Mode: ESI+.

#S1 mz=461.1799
	461.180 [100] (precursor)
	429.157 [14]
	415.143 [12]
	412.170 [11]
	394.156 [13]
	383.150 [10] (C22H23O6+)
	348.152 [10]
	309.147 [10] (C18H22NaO3+)
	231.094 [25]
	227.107 [11] (C15H15O2+)
	213.091 [13] (C14H13O2+)
	195.118 [10] (C15H15+)
	185.096 [12] (C13H13O+)
	183.117 [12] (C14H15+)
	173.096 [12] (C12H13O+)
	163.076 [10] (C10H11O2+)
	151.076 [10] (C9H11O2+)
	149.060 [10] (C9H9O2+)
	147.081 [11] (C10H11O+)
	145.102 [18] (C11H13+)
	135.080 [13] (C9H11O+)
	133.101 [15] (C10H13+)
	123.080 [11] (C8H11O+)
	119.086 [13] (C9H11+)
	117.055 [11] (C5H9O3+)
	111.044 [10] (C6H7O2+)
	109.101 [12] (C8H13+)
	109.065 [14] (C7H9O+)
	107.086 [13] (C8H11+)
	105.070 [12] (C8H9+)
	99.044 [17] (C5H7O2+)
	95.049 [17] (C6H7O+)
	93.070 [14] (C7H9+)
	91.054 [12] (C7H7+)
	83.049 [12] (C5H7O+)
	81.070 [10] (C6H9+)
Result: Ion formula probably C22H30NaO9+. Another ion of the same compound would help confirm this. Observed at 6.7 min.

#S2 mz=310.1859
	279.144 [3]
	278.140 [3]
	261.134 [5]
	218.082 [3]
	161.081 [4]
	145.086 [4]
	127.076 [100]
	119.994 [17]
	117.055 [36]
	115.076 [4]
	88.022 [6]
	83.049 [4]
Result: By mass alone: 117.055 C5H9O3+. Ranked ion formulas (unconfirmed): C13H28NO7+ (62% of fragment height). Observed at 6.7 min.

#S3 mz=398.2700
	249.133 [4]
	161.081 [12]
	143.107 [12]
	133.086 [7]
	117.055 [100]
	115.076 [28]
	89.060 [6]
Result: Ranked ion formulas (unconfirmed): C25H36NO3+ (83% of fragment height). Top candidate: [M+H]+ of C25H35NO3. If C25H36NO3+: main product ions: 143.107 C8H15O2+, 117.055 C5H9O3+, 115.076 C6H11O2+. Observed at 6.7 min.

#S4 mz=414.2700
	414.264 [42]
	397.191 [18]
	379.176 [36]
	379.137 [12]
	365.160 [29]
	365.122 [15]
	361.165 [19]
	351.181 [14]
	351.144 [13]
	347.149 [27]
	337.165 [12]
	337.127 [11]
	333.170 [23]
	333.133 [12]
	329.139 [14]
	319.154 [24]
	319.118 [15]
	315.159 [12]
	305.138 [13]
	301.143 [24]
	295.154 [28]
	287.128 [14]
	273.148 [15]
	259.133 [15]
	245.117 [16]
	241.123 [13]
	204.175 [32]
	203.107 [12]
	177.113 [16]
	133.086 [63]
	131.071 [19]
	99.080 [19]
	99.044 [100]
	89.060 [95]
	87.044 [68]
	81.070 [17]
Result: Ion formula probably C18H40NO9+. Observed at 6.7 min.

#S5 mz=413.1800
	413.180 [100] (precursor)
	396.171 [10]
	378.161 [12]
	364.145 [11]
	363.143 [11] (C19H23O7+)
	335.152 [11]
	318.141 [8]
	317.140 [14] (C18H21O5+)
	303.125 [10]
	299.130 [8]
	289.146 [8]
	285.113 [11] (C17H17O4+)
	275.129 [11] (C16H19O4+)
	267.121 [12]
	257.118 [14]
	243.101 [9]
	239.109 [7]
	229.122 [8] (C15H17O2+)
	227.089 [26]
	215.107 [10] (C14H15O2+)
	201.091 [9] (C13H13O2+)
	187.113 [8]
	187.097 [8] (C9H15O4+)
	177.091 [7] (C11H13O2+)
	173.097 [10] (C12H13O+)
	167.071 [7] (C9H11O3+)
	159.117 [7] (C12H15+)
	159.081 [7] (C11H11O+)
	157.101 [7] (C12H13+)
	129.055 [7] (C6H9O3+)
	123.081 [8] (C8H11O+)
	119.086 [9] (C9H11+)
	111.044 [8] (C6H7O2+)
	109.065 [9] (C7H9O+)
	99.044 [8] (C5H7O2+)
	83.049 [7] (C5H7O+)
Result: Ion formula probably C20H29O9+. Another ion of the same compound would help confirm this. Observed at 6.7 min.

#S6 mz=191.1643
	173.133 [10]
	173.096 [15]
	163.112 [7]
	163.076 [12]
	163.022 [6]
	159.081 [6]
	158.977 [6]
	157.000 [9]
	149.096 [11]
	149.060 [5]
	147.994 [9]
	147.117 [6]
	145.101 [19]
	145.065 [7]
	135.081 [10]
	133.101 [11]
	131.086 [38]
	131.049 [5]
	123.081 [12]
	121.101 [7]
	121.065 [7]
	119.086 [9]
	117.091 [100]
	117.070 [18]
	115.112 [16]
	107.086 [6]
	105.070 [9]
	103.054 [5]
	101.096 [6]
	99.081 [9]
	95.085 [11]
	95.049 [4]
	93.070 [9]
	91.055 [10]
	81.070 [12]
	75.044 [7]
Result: C10H23O3+; most likely C10H22O3 as [M+H]+. No structure assigned. Observed at 6.7 min.

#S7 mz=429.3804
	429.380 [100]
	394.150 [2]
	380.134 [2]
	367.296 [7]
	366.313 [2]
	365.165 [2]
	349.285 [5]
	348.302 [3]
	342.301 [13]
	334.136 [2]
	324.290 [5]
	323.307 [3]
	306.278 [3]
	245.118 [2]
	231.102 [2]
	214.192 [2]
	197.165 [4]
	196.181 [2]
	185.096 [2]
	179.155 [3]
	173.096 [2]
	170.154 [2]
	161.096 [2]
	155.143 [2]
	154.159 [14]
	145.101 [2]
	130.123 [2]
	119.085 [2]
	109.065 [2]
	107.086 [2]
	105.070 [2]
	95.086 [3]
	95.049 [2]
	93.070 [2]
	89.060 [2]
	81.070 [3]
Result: By mass alone: 170.154 C10H20NO+, 155.143 C10H19O+, 154.159 C10H20N+, 145.101 C11H13+, 130.123 C7H16NO+, 119.085 C9H11+, 109.065 C7H9O+, 107.086 C8H11+, 105.070 C8H9+, 95.086 C7H11+, 95.049 C6H7O+, 93.070 C7H9+, 89.060 C4H9O2+, 81.070 C6H9+. Observed at 6.8 min.

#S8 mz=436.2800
	419.213 [4]
	419.164 [9]
	418.193 [4]
	404.173 [7]
	401.206 [8]
	401.152 [8]
	387.138 [4]
	383.187 [4]
	373.162 [4]
	369.136 [4]
	359.149 [4]
	355.151 [5]
	283.174 [5]
	221.139 [4]
	195.123 [5] (C8H19O5+)
	177.112 [17]
	175.097 [7] (C8H15O4+)
	161.081 [3]
	157.102 [4]
	143.107 [7] (C8H15O2+)
	133.086 [61]
	131.070 [24] (C6H11O3+)
	119.086 [3]
	117.055 [9] (C5H9O3+)
	115.076 [5] (C6H11O2+)
	111.044 [3]
	109.065 [4] (C7H9O+)
	107.086 [4] (C8H11+)
	99.081 [18] (C6H11O+)
	99.044 [84] (C5H7O2+)
	95.086 [3]
	95.049 [3]
	89.060 [100]
	87.044 [63] (C4H7O2+)
	85.065 [4]
	81.070 [11] (C6H9+)
Result: Ion formula probably C23H38N3O5+. This scan alone may not settle the call. Observed at 6.8 min.

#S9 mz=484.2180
	467.191 [50] (C23H31O10+)
	449.177 [100]
	447.345 [33]
	435.164 [63] (C22H27O9+)
	431.208 [32]
	431.157 [34]
	421.190 [29]
	417.151 [86]
	407.174 [34]
	403.178 [45]
	399.137 [33]
	389.160 [66] (C21H25O7+)
	371.187 [29] (C22H27O5+)
	371.149 [82] (C21H23O6+)
	357.171 [35] (C21H25O5+)
	357.133 [51] (C20H21O6+)
	353.140 [29] (C21H21O5+)
	347.149 [36] (C19H23O6+)
	343.154 [43] (C20H23O5+)
	339.123 [40] (C20H19O5+)
	329.139 [52]
	325.144 [41] (C20H21O4+)
	315.155 [32]
	315.129 [31] (C11H23O10+)
	311.127 [65]
	301.143 [40] (C18H21O4+)
	297.149 [33]
	297.112 [35]
	293.117 [32]
	283.133 [49]
	269.118 [37]
	255.138 [35] (C17H19O2+)
	241.124 [29] (C16H17O2+)
	203.108 [30] (C13H15O2+)
	181.086 [28] (C10H13O3+)
	163.075 [29] (C10H11O2+)
Result: C23H34NO10+; most likely C23H30O10 as [M+NH4]+. No structure assigned. Observed at 6.8 min.

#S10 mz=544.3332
	509.203 [8]
	495.186 [7]
	477.176 [8]
	449.182 [9]
	447.349 [5]
	445.149 [6]
	417.155 [9]
	399.147 [6]
	375.145 [5]
	353.139 [6]
	325.144 [5]
	297.112 [7] (C18H17O4+)
	231.102 [5] (C14H15O3+)
	189.091 [6] (C12H13O2+)
	177.092 [5] (C11H13O2+)
	175.076 [7] (C11H11O2+)
	167.071 [5] (C9H11O3+)
	161.096 [5] (C11H13O+)
	161.081 [14] (C7H13O4+)
	159.081 [6] (C11H11O+)
	155.106 [11] (C9H15O2+)
	153.055 [6] (C8H9O3+)
	149.097 [6] (C10H13O+)
	137.060 [6] (C8H9O2+)
	135.080 [5] (C9H11O+)
	125.060 [5] (C7H9O2+)
	123.081 [6] (C8H11O+)
	121.065 [6] (C8H9O+)
	119.086 [6] (C9H11+)
	117.055 [100] (C5H9O3+)
	111.044 [6] (C6H7O2+)
	109.065 [6] (C7H9O+)
	99.044 [8] (C5H7O2+)
	95.049 [7] (C6H7O+)
	89.060 [6] (C4H9O2+)
	83.049 [6] (C5H7O+)
Result: Ion formula probably C24H50NO12+. Observed at 6.8 min.

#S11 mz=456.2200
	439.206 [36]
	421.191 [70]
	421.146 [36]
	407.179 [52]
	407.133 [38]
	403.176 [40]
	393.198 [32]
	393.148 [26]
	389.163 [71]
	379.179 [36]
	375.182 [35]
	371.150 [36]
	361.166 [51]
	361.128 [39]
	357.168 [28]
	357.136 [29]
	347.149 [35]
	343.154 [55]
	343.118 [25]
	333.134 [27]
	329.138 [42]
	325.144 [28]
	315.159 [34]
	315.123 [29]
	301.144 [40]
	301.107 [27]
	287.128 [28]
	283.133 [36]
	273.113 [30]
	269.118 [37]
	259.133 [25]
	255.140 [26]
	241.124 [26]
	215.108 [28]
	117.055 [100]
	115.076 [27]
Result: By mass alone: 117.055 C5H9O3+, 115.076 C6H11O2+. Observed at 6.8 min.

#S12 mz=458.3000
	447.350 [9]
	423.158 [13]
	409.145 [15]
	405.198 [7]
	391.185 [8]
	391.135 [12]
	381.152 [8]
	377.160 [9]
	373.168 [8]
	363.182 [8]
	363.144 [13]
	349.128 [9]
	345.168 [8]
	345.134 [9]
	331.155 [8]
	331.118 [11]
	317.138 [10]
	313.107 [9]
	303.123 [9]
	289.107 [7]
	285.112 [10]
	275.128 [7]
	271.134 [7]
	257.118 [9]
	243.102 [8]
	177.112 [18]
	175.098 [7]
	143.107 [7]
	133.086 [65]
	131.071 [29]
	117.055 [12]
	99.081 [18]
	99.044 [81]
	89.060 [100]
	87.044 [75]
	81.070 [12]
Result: By mass alone: 143.107 C8H15O2+, 133.086 C6H13O3+, 131.071 C6H11O3+, 117.055 C5H9O3+, 99.081 C6H11O+, 99.044 C5H7O2+, 89.060 C4H9O2+, 87.044 C4H7O2+, 81.070 C6H9+. Observed at 6.8 min.

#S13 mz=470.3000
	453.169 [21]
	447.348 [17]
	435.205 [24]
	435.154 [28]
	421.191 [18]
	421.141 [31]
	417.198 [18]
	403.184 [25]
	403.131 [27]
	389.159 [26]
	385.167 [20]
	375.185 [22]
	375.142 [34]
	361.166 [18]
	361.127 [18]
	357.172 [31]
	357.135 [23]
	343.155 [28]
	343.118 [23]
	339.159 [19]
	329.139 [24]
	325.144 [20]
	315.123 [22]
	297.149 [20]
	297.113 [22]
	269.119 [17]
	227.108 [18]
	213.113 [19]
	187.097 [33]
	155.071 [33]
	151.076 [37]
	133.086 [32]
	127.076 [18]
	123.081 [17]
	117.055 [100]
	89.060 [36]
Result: By mass alone: 155.071 C8H11O3+, 151.076 C9H11O2+, 133.086 C6H13O3+, 127.076 C7H11O2+, 123.081 C8H11O+, 117.055 C5H9O3+, 89.060 C4H9O2+. Observed at 6.8 min.

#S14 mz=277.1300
	260.121 [20]
	242.111 [5]
	203.091 [4]
	174.085 [6]
	173.081 [3]
	157.050 [100] (C7H9O4+)
	156.074 [29]
	155.071 [15] (C8H11O3+)
	133.050 [17] (C5H9O4+)
	129.018 [10] (C5H5O4+)
	105.018 [7] (C3H5O4+)
	88.048 [3]
	87.044 [8] (C4H7O2+)
Result: Tentatively Triethyl citrate, CCOC(=O)CC(O)(CC(=O)OCC)C(=O)OCC or a related isomer (C12H20O7, [M+H]+). Observed at 6.9 min.
Candidates for C12H20O7 [M+H]+, with the chance of each: Triethyl citrate, CCOC(=O)CC(O)(CC(=O)OCC)C(=O)OCC: 0.20; none of these: 0.80

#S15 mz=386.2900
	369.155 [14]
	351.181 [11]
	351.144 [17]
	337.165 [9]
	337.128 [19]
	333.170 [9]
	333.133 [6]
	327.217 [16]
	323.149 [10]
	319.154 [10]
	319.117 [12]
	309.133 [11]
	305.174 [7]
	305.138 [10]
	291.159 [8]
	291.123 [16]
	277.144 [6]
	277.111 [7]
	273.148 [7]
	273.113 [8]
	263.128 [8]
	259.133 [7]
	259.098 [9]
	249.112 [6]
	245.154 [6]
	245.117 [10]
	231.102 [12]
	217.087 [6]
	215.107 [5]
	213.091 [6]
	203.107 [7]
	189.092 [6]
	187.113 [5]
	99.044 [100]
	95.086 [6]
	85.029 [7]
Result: Composition C21H40NO5+; not identified further. Observed at 6.9 min.

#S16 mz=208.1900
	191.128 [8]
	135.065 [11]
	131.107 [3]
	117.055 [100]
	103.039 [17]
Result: Ion formula probably C10H26NO3+. This scan alone may not settle the call. Some main peaks are unassigned, so the spectrum may be mixed. Observed at 6.9 min.

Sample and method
Source given for the study: environmental samples
Mass spectrometer: Q Exactive
Run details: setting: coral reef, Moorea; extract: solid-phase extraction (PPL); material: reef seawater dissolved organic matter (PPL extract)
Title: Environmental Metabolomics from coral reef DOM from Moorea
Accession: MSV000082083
